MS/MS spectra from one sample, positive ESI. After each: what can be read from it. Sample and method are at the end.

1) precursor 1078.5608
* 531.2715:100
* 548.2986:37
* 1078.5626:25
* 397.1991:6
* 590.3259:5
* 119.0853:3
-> Tentative composition C66H80NO12+. Another ion of the same compound would help confirm this. Some main peaks are unassigned, so the spectrum may be mixed. Observed at 2.2 min.

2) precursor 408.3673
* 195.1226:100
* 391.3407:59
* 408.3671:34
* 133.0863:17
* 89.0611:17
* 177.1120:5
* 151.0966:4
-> [M+NH4]+ of C22H46O5; a weak lead is 2-[2-[2-(2-tetradecoxyethoxy)ethoxy]ethoxy]ethanol, CCCCCCCCCCCCCCOCCOCCOCCOCCO or something close to it. Observed at 2.7 min.
Fragment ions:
  151.0966: C6H15O4+
  195.1226: C8H19O5+
  391.3407: C22H47O5+
  408.3671: C22H50NO5+ precursor
Possible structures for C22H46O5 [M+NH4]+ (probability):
  2-[2-[2-(2-tetradecoxyethoxy)ethoxy]ethoxy]ethanol, CCCCCCCCCCCCCCOCCOCCOCCOCCO (51%)
  something else (49%)

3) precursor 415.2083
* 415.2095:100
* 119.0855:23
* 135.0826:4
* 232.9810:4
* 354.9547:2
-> Likely formula C24H30O6 ([M+H]+, ion C24H31O6+). Observed at 3.1 min.
Fragment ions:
  119.0855: C9H11+
  415.2095: C24H31O6+ precursor
Possible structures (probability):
  Dimethyldibenzylidene sorbitol, Cc1ccc(C2OC3COC(c4ccc(C)c(C)c4)OC3C(C(O)CO)O2)cc1C as [M+H]+ (30%)
  CCc1ccc(C2OC3COC(c4ccc(CC)cc4)OC3C(C(O)CO)O2)cc1 as [M+H]+ (14%)
  Schizandrin, COc1cc2c(c(OC)c1OC)-c1c(cc(OC)c(OC)c1OC)CC(C)(O)C(C)C2 as [M+H-H2O]+ (9%)
  Cc1cc(C)cc(C2OC3COC(c4cc(C)cc(C)c4)OC3C(C(O)CO)O2)c1 as [M+H]+ (4%)
  Cc1cccc(C2OC3COC(c4cccc(C)c4C)OC3C(C(O)CO)O2)c1C as [M+H]+ (4%)
  something else (39%)

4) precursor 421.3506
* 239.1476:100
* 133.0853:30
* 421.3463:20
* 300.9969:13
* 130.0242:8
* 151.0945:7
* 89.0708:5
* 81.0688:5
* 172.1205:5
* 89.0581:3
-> Tentative composition C23H49O6+. A better scan would help confirm this. Observed at 2.2 min.

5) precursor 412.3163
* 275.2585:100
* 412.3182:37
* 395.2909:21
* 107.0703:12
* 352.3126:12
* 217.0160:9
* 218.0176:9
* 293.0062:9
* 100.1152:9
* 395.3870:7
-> Formula candidates: C22H42N3O4+ 0.19. By mass alone: 107.0703 C4H11O3+. Observed at 3.2 min.

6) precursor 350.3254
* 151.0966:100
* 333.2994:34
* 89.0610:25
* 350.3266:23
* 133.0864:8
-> [M+NH4]+ of C19H40O4; a weak lead is 2-[2-(2-tridecoxyethoxy)ethoxy]ethanol, CCCCCCCCCCCCCOCCOCCOCCO or something close to it. Likely class: Organooxygen compounds. Observed at 2.4 min.
Fragment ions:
  151.0966: C6H15O4+
  333.2994: C19H41O4+
  350.3266: C19H44NO4+ precursor
Possible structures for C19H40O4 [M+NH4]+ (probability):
  2-[2-(2-tridecoxyethoxy)ethoxy]ethanol, CCCCCCCCCCCCCOCCOCCOCCO (51%)
  something else (49%)

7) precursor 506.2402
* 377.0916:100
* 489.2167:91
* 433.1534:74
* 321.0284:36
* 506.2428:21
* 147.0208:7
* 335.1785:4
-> Likely formula C23H38O7P2 ([M+NH4]+, ion C23H42NO7P2+). Observed at 2.2 min.
Fragment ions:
  147.0208: C5H8O3P+
  321.0284: C11H15O7P2+
  335.1785: C19H28O3P+
  377.0916: C15H23O7P2+
  433.1534: C19H31O7P2+
  489.2167: C23H39O7P2+
  506.2428: C23H42NO7P2+ precursor
Possible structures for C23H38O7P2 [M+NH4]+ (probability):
  CC(C)(C)c1cc(C(C)(C)C)c(OP2OCC3(CO2)COP(=O)(O)OC3)c(C(C)(C)C)c1 (in silico) (18%)
  something else (82%)

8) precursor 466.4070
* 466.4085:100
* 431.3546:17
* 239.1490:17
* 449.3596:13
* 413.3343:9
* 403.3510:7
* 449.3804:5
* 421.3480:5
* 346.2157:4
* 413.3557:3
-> Tentative composition C25H56NO6+. Observed at 2.2 min.

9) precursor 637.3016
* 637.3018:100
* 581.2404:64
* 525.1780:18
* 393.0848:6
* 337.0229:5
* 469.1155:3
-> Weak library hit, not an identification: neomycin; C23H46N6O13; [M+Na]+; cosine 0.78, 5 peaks. Observed at 2.7 min.

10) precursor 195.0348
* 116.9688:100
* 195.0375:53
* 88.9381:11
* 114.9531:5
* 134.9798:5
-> Likely inorganic or metal-containing ion. Observed at 3.0 min.

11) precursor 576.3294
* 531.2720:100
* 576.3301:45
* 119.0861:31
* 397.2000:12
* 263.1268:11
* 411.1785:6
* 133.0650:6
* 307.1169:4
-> Formula candidates: C35H46NO6+ 0.32; C28H51NO9P+ 0.13. By mass alone: 119.0861 C9H11+. Observed at 2.9 min.

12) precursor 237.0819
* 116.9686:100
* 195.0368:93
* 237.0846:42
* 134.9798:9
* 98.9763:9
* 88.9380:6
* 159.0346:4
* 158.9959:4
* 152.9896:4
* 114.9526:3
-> Probably not a sample metabolite as such: calcium adduct ion, CaC8H21O3S+. Observed at 3.2 min.

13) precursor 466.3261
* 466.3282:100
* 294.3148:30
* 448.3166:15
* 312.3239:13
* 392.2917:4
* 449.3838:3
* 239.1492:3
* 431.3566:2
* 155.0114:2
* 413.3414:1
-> Composition C23H49NO6P+; not identified further. A better scan would help confirm this. Observed at 3.0 min.

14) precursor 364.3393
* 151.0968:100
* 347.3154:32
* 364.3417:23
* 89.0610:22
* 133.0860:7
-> [M+NH4]+ of C20H42O4; probably 2-[2-(2-tetradecoxyethoxy)ethoxy]ethanol, CCCCCCCCCCCCCCOCCOCCOCCO or a near isomer. Likely class: Organooxygen compounds. Observed at 2.8 min.
Fragment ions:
  151.0968: C6H15O4+
  347.3154: C20H43O4+
  364.3417: C20H46NO4+ precursor
Possible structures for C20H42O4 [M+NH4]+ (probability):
  2-[2-(2-tetradecoxyethoxy)ethoxy]ethanol, CCCCCCCCCCCCCCOCCOCCOCCO (72%)
  something else (28%)

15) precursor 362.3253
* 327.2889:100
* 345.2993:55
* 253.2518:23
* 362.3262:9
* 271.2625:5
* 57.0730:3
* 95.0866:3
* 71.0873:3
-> Likely the lipid MG 17:0 (C20H40O4, [M+NH4]+). Observed at 3.2 min.
Fragment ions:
  253.2518: C17H33O+
  271.2625: C17H35O2+
  327.2889: C20H39O3+
  345.2993: C20H41O4+
  362.3262: C20H44NO4+ precursor

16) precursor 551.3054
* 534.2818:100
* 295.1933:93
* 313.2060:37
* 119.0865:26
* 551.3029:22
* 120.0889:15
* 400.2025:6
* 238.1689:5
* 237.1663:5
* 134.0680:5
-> Formula candidates: C28H47N4O3S2+ 0.23; C30H44N2NaO6+ 0.15. Losses from the precursor: NH3 to 534.2818. By mass alone: 119.0865 C9H11+. Observed at 2.3 min.

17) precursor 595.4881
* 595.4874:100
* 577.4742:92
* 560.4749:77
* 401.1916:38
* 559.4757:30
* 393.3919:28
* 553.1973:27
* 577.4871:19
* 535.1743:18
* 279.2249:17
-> Not annotated. Observed at 2.4 min.

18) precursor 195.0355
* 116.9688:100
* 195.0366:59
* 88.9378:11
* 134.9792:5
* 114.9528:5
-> Likely inorganic or metal-containing ion. Observed at 2.5 min.

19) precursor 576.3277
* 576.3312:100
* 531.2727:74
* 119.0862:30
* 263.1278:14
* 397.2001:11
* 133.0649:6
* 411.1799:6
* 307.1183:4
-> Formula candidates: C35H46NO6+ 0.29; C28H51NO9P+ 0.17. Losses from the precursor: C2H7N to 531.2727. By mass alone: 119.0862 C9H11+. Observed at 2.2 min.

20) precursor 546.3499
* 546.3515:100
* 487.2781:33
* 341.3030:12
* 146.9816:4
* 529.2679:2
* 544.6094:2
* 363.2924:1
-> Likely the lipid LPC 18:0 (C26H54NO7P, [M+Na]+). Observed at 2.4 min.
Fragment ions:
  146.9816: C2H5NaO4P+
  487.2781: C23H45NaO7P+
  546.3515: C26H54NNaO7P+ precursor

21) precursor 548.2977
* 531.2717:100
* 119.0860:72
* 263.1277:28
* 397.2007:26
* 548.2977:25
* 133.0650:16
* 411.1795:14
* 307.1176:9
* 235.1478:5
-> Likely formula C33H38O6 ([M+NH4]+, ion C33H42NO6+). Observed at 2.3 min.
Fragment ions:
  119.0860: C9H11+
  133.0650: C9H9O+
  235.1478: C18H19+
  263.1277: C15H19O4+
  307.1176: C16H19O6+
  397.2007: C24H29O5+
  411.1795: C24H27O6+
  548.2977: C33H42NO6+ precursor

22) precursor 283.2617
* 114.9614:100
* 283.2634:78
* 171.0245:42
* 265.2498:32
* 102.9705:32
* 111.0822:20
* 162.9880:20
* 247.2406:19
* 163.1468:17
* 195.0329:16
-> Composition C18H35O2+; not identified further. Some main peaks are unassigned, so the spectrum may be mixed. Observed at 3.2 min.

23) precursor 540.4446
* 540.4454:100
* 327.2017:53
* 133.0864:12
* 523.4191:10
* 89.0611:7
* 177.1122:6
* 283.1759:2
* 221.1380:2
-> Likely formula C28H58O8 ([M+NH4]+, ion C28H62NO8+). Observed at 2.5 min.
Fragment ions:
  327.2017: C14H31O8+
  523.4191: C28H59O8+
  540.4454: C28H62NO8+ precursor
Possible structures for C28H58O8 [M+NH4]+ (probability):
  CCCCCCCCCCCCCCOCCOCCOCCOCCOCCOCCOCCO (26%)
  CCCCCCCCCCCCC(C)OCCOCCOCCOCCOCCOCCOCCO (in silico) (6%)
  something else (68%)

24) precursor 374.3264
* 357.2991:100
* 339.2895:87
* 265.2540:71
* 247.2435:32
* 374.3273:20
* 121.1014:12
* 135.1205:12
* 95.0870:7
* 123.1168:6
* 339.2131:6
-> Likely the lipid MG 18:1 (C21H40O4, [M+NH4]+). Observed at 3.1 min.
Fragment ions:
  121.1014: C9H13+
  123.1168: C9H15+
  247.2435: C18H31+
  265.2540: C18H33O+
  339.2895: C21H39O3+
  357.2991: C21H41O4+
  374.3273: C21H44NO4+ precursor

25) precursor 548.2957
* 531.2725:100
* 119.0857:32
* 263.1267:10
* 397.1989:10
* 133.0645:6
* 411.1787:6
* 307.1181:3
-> Likely formula C33H38O6 ([M+NH4]+, ion C33H42NO6+). Observed at 3.1 min.
Fragment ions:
  119.0857: C9H11+
  133.0645: C9H9O+
  263.1267: C15H19O4+
  411.1787: C24H27O6+
  531.2725: C33H39O6+

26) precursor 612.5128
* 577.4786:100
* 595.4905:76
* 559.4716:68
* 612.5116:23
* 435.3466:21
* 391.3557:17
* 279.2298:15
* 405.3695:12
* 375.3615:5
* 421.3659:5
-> Tentative composition C36H70NO6+. Another ion of the same compound would help confirm this. Observed at 2.4 min.

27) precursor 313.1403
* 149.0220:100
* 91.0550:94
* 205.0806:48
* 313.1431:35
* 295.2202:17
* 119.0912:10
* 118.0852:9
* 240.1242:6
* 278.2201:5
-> Tentative composition C19H21O4+. A better scan would help confirm this. Observed at 3.1 min.

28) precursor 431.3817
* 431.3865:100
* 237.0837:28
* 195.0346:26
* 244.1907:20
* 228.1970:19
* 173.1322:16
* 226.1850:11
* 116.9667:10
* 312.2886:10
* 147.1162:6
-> By mass alone: 173.1322 C13H17+. Observed at 3.1 min.

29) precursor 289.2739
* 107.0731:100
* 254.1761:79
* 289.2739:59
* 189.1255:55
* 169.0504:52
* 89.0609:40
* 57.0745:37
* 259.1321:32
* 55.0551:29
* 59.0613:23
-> Tentative composition C17H37O3+. A better scan would help confirm this. Observed at 2.5 min.

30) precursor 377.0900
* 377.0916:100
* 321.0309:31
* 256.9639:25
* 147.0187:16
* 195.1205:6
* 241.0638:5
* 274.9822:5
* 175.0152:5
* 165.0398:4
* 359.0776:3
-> Probably not a sample metabolite as such: iron adduct ion, FeC17H23NO5+. Observed at 2.2 min.

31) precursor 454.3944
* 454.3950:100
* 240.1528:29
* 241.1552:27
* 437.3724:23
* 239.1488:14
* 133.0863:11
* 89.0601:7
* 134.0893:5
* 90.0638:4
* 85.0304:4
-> Losses from the precursor: NH3 to 437.3724. By mass alone: 89.0601 C4H9O2+. Observed at 2.6 min.

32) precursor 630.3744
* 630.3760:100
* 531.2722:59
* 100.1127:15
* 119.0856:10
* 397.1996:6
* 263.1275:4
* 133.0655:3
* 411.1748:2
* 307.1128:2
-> Formula candidates: C39H52NO6+ 0.34. By mass alone: 119.0856 C9H11+, 100.1127 C6H14N+. Observed at 2.9 min.

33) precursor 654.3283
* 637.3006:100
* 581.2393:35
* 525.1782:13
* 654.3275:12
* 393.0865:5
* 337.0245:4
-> Tentative composition C33H54NO8P2+. The call may need more than this one scan. Observed at 2.7 min.

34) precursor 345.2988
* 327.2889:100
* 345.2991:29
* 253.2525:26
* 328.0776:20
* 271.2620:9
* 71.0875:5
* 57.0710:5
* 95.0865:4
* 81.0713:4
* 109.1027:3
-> A weak lead: MG 17:0, C20H40O4, [M+H]+. Observed at 3.2 min.
Fragment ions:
  57.0710: C4H9+
  95.0865: C7H11+
  253.2525: C17H33O+
  327.2889: C20H39O3+
  345.2991: C20H41O4+ precursor

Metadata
Species: Homo sapiens
Study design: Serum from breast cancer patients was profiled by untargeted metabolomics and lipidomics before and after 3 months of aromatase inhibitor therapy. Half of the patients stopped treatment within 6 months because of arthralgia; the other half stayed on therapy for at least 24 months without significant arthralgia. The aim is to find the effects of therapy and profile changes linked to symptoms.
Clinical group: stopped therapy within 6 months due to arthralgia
Method: positive mode
Time: baseline
Treatment: before aromatase inhibitor therapy
Material: serum
Dataset: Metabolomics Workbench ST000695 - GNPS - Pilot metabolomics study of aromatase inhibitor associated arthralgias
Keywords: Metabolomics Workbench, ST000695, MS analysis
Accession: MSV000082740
